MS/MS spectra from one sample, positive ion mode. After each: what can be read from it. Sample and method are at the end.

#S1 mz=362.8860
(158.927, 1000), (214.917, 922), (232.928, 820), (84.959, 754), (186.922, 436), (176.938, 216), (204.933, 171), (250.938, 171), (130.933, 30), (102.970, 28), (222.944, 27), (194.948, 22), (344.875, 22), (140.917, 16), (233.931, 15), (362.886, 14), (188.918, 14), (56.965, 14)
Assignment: Reads as inorganic or metal-containing ion. RT = 50 s Collision energy 35.

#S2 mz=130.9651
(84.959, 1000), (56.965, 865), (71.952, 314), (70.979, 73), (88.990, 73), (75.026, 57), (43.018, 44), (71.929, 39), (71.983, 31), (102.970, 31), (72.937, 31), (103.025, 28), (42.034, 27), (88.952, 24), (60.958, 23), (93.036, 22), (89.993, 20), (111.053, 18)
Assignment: Reads as inorganic or metal-containing ion. RT = 50 s Collision energy 35.

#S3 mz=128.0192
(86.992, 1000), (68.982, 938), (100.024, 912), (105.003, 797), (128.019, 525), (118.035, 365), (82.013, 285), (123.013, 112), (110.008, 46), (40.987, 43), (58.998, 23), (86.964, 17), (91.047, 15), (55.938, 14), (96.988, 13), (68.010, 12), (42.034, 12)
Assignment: Probably not a sample metabolite as such: magnesium adduct ion, MgC3H6NO3+. RT = 54 s Collision energy 35.

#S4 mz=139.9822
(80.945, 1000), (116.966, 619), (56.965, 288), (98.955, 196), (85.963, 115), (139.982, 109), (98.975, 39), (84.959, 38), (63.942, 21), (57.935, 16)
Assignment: Reads as inorganic or metal-containing ion. RT = 52 s Collision energy 35.

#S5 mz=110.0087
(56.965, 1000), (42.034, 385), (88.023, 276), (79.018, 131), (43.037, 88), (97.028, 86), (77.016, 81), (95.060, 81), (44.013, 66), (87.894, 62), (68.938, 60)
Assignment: No confident match or formula. RT = 53 s Collision energy 35.

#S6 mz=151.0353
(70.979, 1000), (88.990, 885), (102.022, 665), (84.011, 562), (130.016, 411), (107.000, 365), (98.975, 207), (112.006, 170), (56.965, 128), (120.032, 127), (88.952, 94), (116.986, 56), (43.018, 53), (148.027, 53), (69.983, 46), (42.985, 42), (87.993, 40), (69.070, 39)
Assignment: Probably not a sample metabolite as such: magnesium adduct ion, MgC5H7N2O2+. This scan alone may not settle the call. RT = 51 s Collision energy 35.

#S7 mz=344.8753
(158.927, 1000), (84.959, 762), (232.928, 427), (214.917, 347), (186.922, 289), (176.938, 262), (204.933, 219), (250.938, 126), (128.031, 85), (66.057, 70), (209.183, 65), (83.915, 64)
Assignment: Reads as inorganic or metal-containing ion. RT = 53 s Collision energy 35.

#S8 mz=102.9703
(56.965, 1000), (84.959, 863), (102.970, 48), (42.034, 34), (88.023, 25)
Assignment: Reads as inorganic or metal-containing ion. RT = 54 s Collision energy 35.

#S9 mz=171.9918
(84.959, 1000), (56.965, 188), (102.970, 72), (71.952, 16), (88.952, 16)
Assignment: Reads as inorganic or metal-containing ion. RT = 54 s Collision energy 35.

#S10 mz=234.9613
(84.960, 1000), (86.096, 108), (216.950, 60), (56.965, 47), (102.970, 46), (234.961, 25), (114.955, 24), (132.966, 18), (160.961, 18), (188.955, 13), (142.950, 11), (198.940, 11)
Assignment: Reads as inorganic or metal-containing ion. RT = 54 s Collision energy 35.

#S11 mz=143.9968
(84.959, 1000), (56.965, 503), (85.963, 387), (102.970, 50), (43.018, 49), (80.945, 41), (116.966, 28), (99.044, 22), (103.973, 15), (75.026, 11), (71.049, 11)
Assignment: Reads as inorganic or metal-containing ion. RT = 53 s Collision energy 35.

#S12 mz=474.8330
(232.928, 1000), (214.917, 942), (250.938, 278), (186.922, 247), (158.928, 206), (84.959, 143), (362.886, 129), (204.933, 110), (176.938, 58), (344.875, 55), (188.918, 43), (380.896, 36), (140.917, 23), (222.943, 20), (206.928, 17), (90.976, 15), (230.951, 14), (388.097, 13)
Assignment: Reads as inorganic or metal-containing ion. RT = 54 s Collision energy 35.

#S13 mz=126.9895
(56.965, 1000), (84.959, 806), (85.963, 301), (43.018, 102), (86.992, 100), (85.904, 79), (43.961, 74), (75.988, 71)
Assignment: Reads as inorganic or metal-containing ion. RT = 49 s Collision energy 35.

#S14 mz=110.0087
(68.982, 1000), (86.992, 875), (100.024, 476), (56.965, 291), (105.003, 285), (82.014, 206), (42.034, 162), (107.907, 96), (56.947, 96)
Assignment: Probably not a sample metabolite as such: magnesium adduct ion, MgC3H4NO2+. RT = 53 s Collision energy 35.

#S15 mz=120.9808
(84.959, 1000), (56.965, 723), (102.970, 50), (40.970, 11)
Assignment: Reads as inorganic or metal-containing ion. RT = 53 s Collision energy 35.

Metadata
Organism or sample type: Homo sapiens
Acquired on: Thermo Orbitrap Fusion Lumos Tribrid
Sample: clinical group: leukemia, short-term responder to CD19 CAR T therapy; material: bone marrow serum; treatment: CD19 CAR T cell therapy; time: day 28 after CAR T infusion; method: reversed-phase positive; sample source: Bone marrow serum
Dataset: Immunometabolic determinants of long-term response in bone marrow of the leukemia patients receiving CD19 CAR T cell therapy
